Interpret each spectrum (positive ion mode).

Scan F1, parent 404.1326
136.062 100
213.018 14
164.995 12
145.093 10
196.111 9
240.130 8
144.065 8 C6H10NO3+
136.999 8
229.151 8
97.035 7
115.040 7 C5H7O3+
199.148 7
205.108 7
118.089 6
197.132 6
319.187 6
142.075 6
98.982 5
271.002 5 C10H8O7P+ (loss of C4H15N5)
162.088 5 C5H12N3O3+
224.028 5
137.078 5
142.124 5 C8H16NO+
222.084 5
229.070 5
137.061 5 C8H9O2+
195.125 5
263.904 5
159.076 5 C6H11N2O3+
230.132 5
310.973 5
229.908 5
331.167 5
210.112 4
248.083 4
ID: Likely formula C14H22N5O7P ([M+H]+, ion C14H23N5O7P+). A better scan would help confirm this. (p = 0.71). Elutes at 113 s.
Structure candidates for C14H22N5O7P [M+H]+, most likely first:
0.25 B-Factor, CCCCOP(=O)(O)OC1C(CO)OC(n2cnc3c(N)ncnc32)C1O
0.07 CCOP(=O)(OCC)OCC1OC(n2cnc3c(N)ncnc32)C(O)C1O
0.03 CCCCOP(=O)(O)OCC1OC(n2cnc3c(N)ncnc32)C(O)C1O
0.65 not listed

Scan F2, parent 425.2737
215.139 100 C10H19N2O3+
229.155 22 C11H21N2O3+ (loss of C10H16N2O2)
312.189 21
326.206 20 C16H28N3O4+ (loss of C5H9NO)
183.145 13
136.075 11 C8H10NO+
216.141 9
259.099 7
223.145 7 C12H19N2O2+
166.087 6 C9H12NO2+
211.144 6 C11H19N2O2+
157.080 6
127.087 6 C6H11N2O+
98.060 6 C5H8NO+
197.129 6 C10H17N2O2+
240.133 6
313.194 6
255.145 6 C11H19N4O3+ (loss of C10H18O2)
183.115 6 C9H15N2O2+
183.096 6
209.095 6
198.098 5
213.132 5
251.137 5
177.067 5 C9H9N2O2+
175.105 5
115.087 5 C5H11N2O+
212.147 5
120.082 5 C8H10N+
169.136 5
197.165 5 C11H21N2O+
141.106 5
327.210 5
110.070 4
216.092 4
185.048 4
ID: Likely formula C21H36N4O5 ([M+H]+, ion C21H37N4O5+). Class: Polypeptides. A better scan would help confirm this. (p = 0.91). Elutes at 170 s.
Structure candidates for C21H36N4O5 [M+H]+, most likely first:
0.08 CCC(C)C(N)C(=O)N1CCCC1C(=O)N1CCCC1C(=O)NC(C(=O)O)C(C)C (in silico)
0.05 CC(C)CC(N)C(=O)N1CCCC1C(=O)N1CCCC1C(=O)NC(C(=O)O)C(C)C (in silico)
0.87 not listed

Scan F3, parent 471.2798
229.155 100 C11H21N2O3+
129.104 25 C6H13N2O+
215.133 20
209.087 19 C5H13N4O5+
213.119 17 C5H17N4O5+
127.050 15 C5H7N2O2+
181.097 14 C9H13N2O2+
200.139 13 C9H18N3O2+
102.057 13
183.148 13
230.151 12 C10H20N3O3+
110.073 11
185.061 10 C12H9O2+
211.116 10
223.141 10 C7H19N4O4+
109.033 10
119.051 10
245.115 10 C10H17N2O5+
143.120 9 C7H15N2O+
156.141 9
313.169 9
141.105 9
197.127 9 C5H17N4O4+
208.105 8
243.137 8
112.085 8
160.055 8
104.054 8
219.123 8
182.068 8
260.194 7
139.091 7
191.122 7
192.082 7 C14H10N+
247.077 7 C17H11O2+
120.061 7
ID: Best ion formula, uncertain: C22H39N4O7+. A better scan would help confirm this. (p = 0.69). Elutes at 176 s.

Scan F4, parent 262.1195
188.071 100 C11H10NO2+ (loss of C2H6N2O)
146.060 39 C9H8NO+ (loss of C4H8N2O2)
170.058 23 C6H8N3O3+ (loss of C7H8)
159.094 22
118.066 22 C8H8N+ (loss of C5H8N2O3)
144.082 21 C10H10N+ (loss of C3H6N2O3)
130.068 18
189.076 13
132.082 11 C9H10N+ (loss of C4H6N2O3)
136.075 10 C8H10NO+ (loss of C5H6N2O2)
147.062 9
142.068 7
205.093 6
154.075 6
129.101 6
143.074 5
136.053 5
119.064 5
175.082 5
108.055 5 C5H6N3+ (loss of C8H10O3)
160.090 5
216.114 5 C12H14N3O+ (loss of CH2O2)
182.064 4
168.103 4 C9H14NO2+ (loss of C4H2N2O)
145.065 4
181.073 4
187.090 4
98.065 3
151.088 3
189.007 3
137.078 3
164.041 3
172.093 3
200.965 3
155.973 3
156.067 3
ID: Tentatively Glycyl-tryptophan, NCC(=O)NC(Cc1c[nH]c2ccccc12)C(=O)O or a related isomer (C13H15N3O3, [M+H]+). Class: Carboxylic acids and derivatives. (p = 0.68). Elutes at 95 s.
Structure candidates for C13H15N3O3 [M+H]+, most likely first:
0.68 Glycyl-tryptophan, NCC(=O)NC(Cc1c[nH]c2ccccc12)C(=O)O
0.32 not listed

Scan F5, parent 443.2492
229.155 100 C11H21N2O3+
129.102 18 C6H13N2O+
185.092 13 C8H13N2O3+
183.153 13
187.104 11
230.162 10
188.074 10
120.080 9 C8H10N+
136.077 8 C8H10NO+
240.140 7 C16H18NO+
215.140 7 C10H19N2O3+
227.070 7 C14H11O3+
169.099 6
215.100 6 C4H15N4O6+
213.089 5 C9H13N2O4+
203.103 5 C8H15N2O4+
212.094 5 C10H14NO4+
169.167 5
168.065 5
213.119 5 C5H17N4O5+
306.139 5
156.136 5
183.111 5
251.151 5
313.150 5 C13H21N4O5+ (loss of C7H14O2)
245.076 5 C9H13N2O6+ (loss of C11H22N2O)
112.090 5
226.149 4
176.079 4
216.091 4
266.149 4 C13H20N3O3+ (loss of C7H15NO4)
187.147 4 C14H19+
237.066 4 C14H9N2O2+
357.177 4 C15H25N4O6+ (loss of C5H10O)
159.095 4
246.111 4
ID: Best ion formula, uncertain: C20H35N4O7+. This spectrum alone may not be enough to confirm it. (p = 0.51). Elutes at 157 s.

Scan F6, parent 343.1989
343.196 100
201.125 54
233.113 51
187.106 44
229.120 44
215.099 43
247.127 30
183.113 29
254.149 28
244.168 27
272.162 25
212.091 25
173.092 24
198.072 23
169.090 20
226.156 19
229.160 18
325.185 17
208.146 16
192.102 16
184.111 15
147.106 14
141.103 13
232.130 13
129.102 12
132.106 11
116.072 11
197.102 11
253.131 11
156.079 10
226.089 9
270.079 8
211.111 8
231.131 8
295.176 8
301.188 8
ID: Mass differences fit C2H2O to 301.188. Fragments with one fitting formula: 116.072 C5H10NO2+. Elutes at 146 s.

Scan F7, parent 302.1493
159.090 100
132.080 58 C9H10N+ (loss of C7H10N2O3)
144.083 32 C10H10N+ (loss of C6H10N2O3)
283.108 31
211.084 30
160.098 29 C7H14NO3+ (loss of C9H6N2)
185.072 28 C11H9N2O+ (loss of C5H11NO2)
170.059 23 C11H8NO+ (loss of C5H12N2O2)
130.064 22 C9H8N+ (loss of C7H12N2O3)
188.073 19
285.127 18
235.091 18
120.082 15 C8H10N+ (loss of C8H10N2O3)
129.102 15 C6H13N2O+ (loss of C10H7NO2)
103.053 14 C8H7+ (loss of C8H13N3O3)
239.085 14
229.144 13
136.077 13 C8H10NO+ (loss of C8H10N2O2)
114.052 11
142.065 11 C10H8N+ (loss of C6H12N2O3)
213.119 11
116.063 10
110.073 10
207.089 10
161.082 10
171.083 10
242.179 9
247.091 9
272.136 9
209.096 9 C15H13O+ (loss of CH7N3O2)
110.054 9
125.073 8
197.103 8
226.114 8
265.098 8
199.120 8
ID: Tentatively trp-pro, NC(Cc1c[nH]c2ccccc12)C(=O)N1CCCC1C(=O)O or a related isomer (C16H19N3O3, [M+H]+). Class: Carboxylic acids and derivatives. (p = 0.64). Elutes at 160 s.
Structure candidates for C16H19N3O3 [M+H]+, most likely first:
0.64 trp-pro, NC(Cc1c[nH]c2ccccc12)C(=O)N1CCCC1C(=O)O
0.36 not listed

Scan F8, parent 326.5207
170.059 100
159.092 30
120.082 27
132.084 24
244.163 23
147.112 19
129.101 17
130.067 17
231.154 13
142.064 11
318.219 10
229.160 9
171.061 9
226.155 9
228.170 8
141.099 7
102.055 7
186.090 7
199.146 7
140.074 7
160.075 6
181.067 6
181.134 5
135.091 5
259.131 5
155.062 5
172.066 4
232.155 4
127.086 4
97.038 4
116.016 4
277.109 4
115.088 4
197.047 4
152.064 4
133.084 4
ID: Fragments with one fitting formula: 120.082 C8H10N+, 102.055 C4H8NO2+. Commonly read as 120.082 (phenylalanine immonium), though other structures fit. Elutes at 174 s.

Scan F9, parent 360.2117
201.123 100 C9H17N2O3+ (loss of C7H13NO3)
166.087 52 C9H12NO2+ (loss of C7H18N2O4)
212.092 40 C10H14NO4+ (loss of C6H16N2O2)
183.112 39 C9H15N2O2+ (loss of C7H15NO4)
132.103 36 C6H14NO2+
187.111 26
247.128 22 C10H19N2O5+ (loss of C6H11NO)
188.069 16 C11H10NO2+ (loss of C5H20N2O4)
141.102 16 C7H13N2O+
155.120 13 C8H15N2O+
202.127 12
110.068 11
213.092 10 C14H13O2+ (loss of C2H17N3O4)
228.134 10 C10H18N3O3+ (loss of C6H12O3)
156.103 10 C8H14NO2+
200.139 9 C9H18N3O2+ (loss of C7H12O4)
129.104 8 C6H13N2O+
138.097 8
229.113 8
170.049 6
263.141 6 C14H19N2O3+ (loss of C2H11NO3)
218.086 6
159.088 6
247.089 6
116.074 5
132.077 5 C4H10N3O2+
184.114 5
155.078 5
167.088 5
314.200 4
120.077 4 C3H10N3O2+
130.067 4
253.100 4
183.073 4
146.050 4
110.100 4
ID: Likely formula C16H29N3O6 ([M+H]+, ion C16H30N3O6+). (p = 0.98). Elutes at 172 s.
Structure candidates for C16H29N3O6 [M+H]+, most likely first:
0.07 Asp-Leu-Leu, CC(C)CC(NC(=O)C(CC(C)C)NC(=O)C(N)CC(=O)O)C(=O)O
0.06 Asp-Ile-Ile, CCC(C)C(NC(=O)C(NC(=O)C(N)CC(=O)O)C(C)CC)C(=O)O
0.04 Asp-Ile-Leu, CCC(C)C(NC(=O)C(N)CC(=O)O)C(=O)NC(CC(C)C)C(=O)O
0.03 Leu-Asp-Leu, CC(C)CC(N)C(=O)NC(CC(=O)O)C(=O)NC(CC(C)C)C(=O)O
0.03 Leu-Asp-Ile, CCC(C)C(NC(=O)C(CC(=O)O)NC(=O)C(N)CC(C)C)C(=O)O
0.77 not listed

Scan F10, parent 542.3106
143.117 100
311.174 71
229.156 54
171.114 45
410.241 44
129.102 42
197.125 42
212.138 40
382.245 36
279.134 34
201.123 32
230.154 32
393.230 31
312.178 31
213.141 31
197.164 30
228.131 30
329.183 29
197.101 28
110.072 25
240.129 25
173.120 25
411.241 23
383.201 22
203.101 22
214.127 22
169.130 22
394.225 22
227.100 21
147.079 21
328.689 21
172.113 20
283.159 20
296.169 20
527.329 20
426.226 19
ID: Fragments with one fitting formula: 172.113 C12H14N+. Elutes at 175 s.

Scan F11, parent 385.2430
215.138 100 C10H19N2O3+ (loss of C8H14N2O2)
155.082 79 C7H11N2O2+
229.154 55 C11H21N2O3+ (loss of C7H12N2O2)
127.088 44 C6H11N2O+
272.162 26 C12H22N3O4+ (loss of C6H11NO)
286.178 20 C13H24N3O4+ (loss of C5H9NO)
129.105 18
255.142 17
175.120 16 C6H15N4O2+
183.156 16
147.117 15 C11H15+
120.084 15
112.091 13
193.034 13
159.090 13
187.146 13 C9H19N2O2+ (loss of C9H14N2O3)
234.127 12
226.159 12 C16H20N+ (loss of C2H13N3O5)
226.116 10
254.152 10
273.132 10
151.086 10 C8H11N2O+
195.145 10 C6H19N4O3+ (loss of C12H14O2)
195.118 10 C15H15+ (loss of C3H18N4O5)
136.078 9
191.118 9 C11H15N2O+ (loss of C7H18N2O4)
181.134 9 C10H17N2O+
303.123 9
340.162 9
211.055 9
264.107 9
180.106 9
303.011 9
240.124 8 C12H18NO4+ (loss of C6H15N3O)
368.167 8
286.149 8
ID: Likely formula C18H32N4O5 ([M+H]+, ion C18H33N4O5+). Class: Polypeptides. A better scan would help confirm this. (p = 0.89). Elutes at 158 s.
Structure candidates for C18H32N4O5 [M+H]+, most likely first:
0.07 CCC(C)C(NC(=O)C1CCCN1C(=O)CNC(=O)C(N)C(C)C)C(=O)O (in silico)
0.04 CC(C)CC(NC(=O)C1CCCN1C(=O)CNC(=O)C(N)C(C)C)C(=O)O (in silico)
0.89 not listed

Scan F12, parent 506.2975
213.122 100
310.175 62
169.130 32
197.129 20 C10H17N2O2+
195.108 19 C5H15N4O4+
407.228 18 C20H31N4O5+ (loss of C5H9NO)
294.183 16 C15H24N3O3+
126.056 12 C6H8NO2+
311.171 11 C14H23N4O4+ (loss of C11H17NO2)
99.054 7
235.145 5 C13H19N2O2+
167.117 5
228.019 5
256.092 5 C10H14N3O5+
98.058 5
212.111 5
214.120 5
248.167 5 C15H22NO2+
117.077 5
277.129 5 C13H17N4O3+
352.323 5
166.086 4
197.062 4
313.207 4 C11H29N4O6+ (loss of C14H11N)
205.099 4 C11H13N2O2+
216.101 4 C13H14NO2+
189.097 4
252.121 4 C8H18N3O6+
327.004 4
213.060 4
228.100 4
372.838 4
411.211 4
116.066 4
181.100 4
382.062 4
ID: Likely formula C25H39N5O6 ([M+H]+, ion C25H40N5O6+). Class: Polypeptides. A better scan would help confirm this. (p = 0.92). Elutes at 135 s.
Structure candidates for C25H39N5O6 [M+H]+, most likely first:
0.18 CC(C)C(N)C(=O)N1CCCC1C(=O)N1CCCC1C(=O)N1CCCC1C(=O)N1CCCC1C(=O)O (in silico)
0.82 not listed

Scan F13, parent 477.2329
263.139 100 C14H19N2O3+
264.143 16
185.092 14 C8H13N2O3+
120.081 13 C8H10N+
217.135 12 C13H17N2O+
213.086 11 C9H13N2O4+
187.111 9 C13H15O+
129.103 8 C6H13N2O+
301.118 8 C16H17N2O4+ (loss of C7H16N2O3)
169.098 7 C8H13N2O2+
166.088 6 C9H12NO2+
343.132 5 C18H19N2O5+ (loss of C5H14N2O2)
136.073 4
235.112 4
156.137 4
344.130 4
143.121 4
240.117 4
391.137 4
244.097 3
273.123 3
213.125 3
239.135 3
116.073 3
121.089 3
125.072 3
397.188 3
182.091 3
110.075 3
211.068 3
281.127 3
297.153 3
314.109 3
214.109 3
335.156 3
228.097 3
ID: Best ion formula, uncertain: C23H33N4O7+. (p = 0.55). Elutes at 178 s.

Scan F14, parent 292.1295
188.071 100 C11H10NO2+ (loss of C3H8N2O2)
146.061 24 C9H8NO+ (loss of C5H10N2O3)
120.082 20 C8H10N+ (loss of C6H8N2O4)
205.098 7 C11H13N2O2+ (loss of C3H5NO2)
170.056 7 C6H8N3O3+ (loss of C8H10O)
159.094 6
132.080 6
144.083 6
186.097 6
130.069 5
118.070 5
189.073 5
157.109 5
109.087 5
246.929 4
256.139 4
112.088 4 C5H10N3+ (loss of C9H8O4)
145.084 4
129.111 4
133.973 4
239.109 4
219.132 4
144.010 4
190.070 4
135.090 4
178.094 4
210.111 3
209.122 3
195.149 3
203.073 3
96.041 3
201.998 3
228.163 3
245.114 3
257.119 3
105.073 3
ID: Tentatively NC(CO)C(=O)NC(Cc1c[nH]c2ccccc12)C(=O)O or a related isomer (C14H17N3O4, [M+H]+). Class: Carboxylic acids and derivatives. (p = 0.63). Elutes at 88 s.
Structure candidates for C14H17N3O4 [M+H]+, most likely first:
0.63 NC(CO)C(=O)NC(Cc1c[nH]c2ccccc12)C(=O)O
0.37 not listed

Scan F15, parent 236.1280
190.122 100 C12H16NO+ (loss of CH2O2)
119.072 99
172.114 49 C12H14N+ (loss of CH2O2 + H2O)
120.081 40 C8H10N+ (loss of C5H8O3)
191.126 28
103.056 24
118.070 7
157.086 7 C8H13O3+ (loss of C5H5N)
146.099 6
143.081 6
105.075 5
197.109 5
111.057 5
156.045 5 C10H6NO+ (loss of C3H12O2)
121.059 5
170.060 5 C11H8NO+ (loss of C2H10O2)
123.097 5
183.910 5
185.926 5
131.084 4
164.025 4
156.009 4
104.058 4
107.051 4
218.118 4 C13H16NO2+ (loss of H2O)
130.060 4
156.087 4
177.999 4
190.085 4
213.115 4
145.091 4
162.094 4
173.081 4
127.100 4
179.101 4
98.064 4
ID: Likely formula C13H17NO3 ([M+H]+, ion C13H18NO3+). Class: Carboxylic acids and derivatives. A better scan would help confirm this. (p = 0.92). Elutes at 65 s.
Structure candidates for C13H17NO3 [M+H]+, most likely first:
0.15 CC(=O)C(C)NC(Cc1ccccc1)C(=O)O (in silico)
0.85 not listed

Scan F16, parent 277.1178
120.082 100 C8H10N+ (loss of C6H7NO4)
166.083 16
231.111 14
124.090 11
204.024 11
108.044 10 C6H6NO+ (loss of C8H11NO3)
121.081 10
173.105 10
129.104 9
168.958 8
156.013 8
259.171 7
180.124 7
149.057 7 C4H9N2O4+ (loss of C10H8)
96.050 7
131.050 7 C9H7O+ (loss of C5H10N2O3)
127.082 6
159.070 6
193.143 6
130.076 6
177.113 6
234.952 6
133.099 6
240.030 6
103.053 6 C8H7+ (loss of C6H10N2O4)
97.078 6
163.096 6
205.111 6
267.072 6
122.077 6
137.002 6
165.036 6
203.107 6 C13H15O2+ (loss of CH2N2O2)
259.144 6
167.083 5 C8H11N2O2+ (loss of C6H6O2)
173.994 5
ID: Likely formula C14H16N2O4 ([M+H]+, ion C14H17N2O4+). Class: Carboxylic acids and derivatives. (p = 0.76). Elutes at 165 s.
Structure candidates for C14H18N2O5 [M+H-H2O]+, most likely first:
0.19 Glutamylphenylalanine, NC(CCC(=O)NC(Cc1ccccc1)C(=O)O)C(=O)O
0.81 not listed

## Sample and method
Organism or sample type: Bacillus subtilis
Acquired on: maXis
Genotype: morphotype ML
Strain: EA-CB0015
Data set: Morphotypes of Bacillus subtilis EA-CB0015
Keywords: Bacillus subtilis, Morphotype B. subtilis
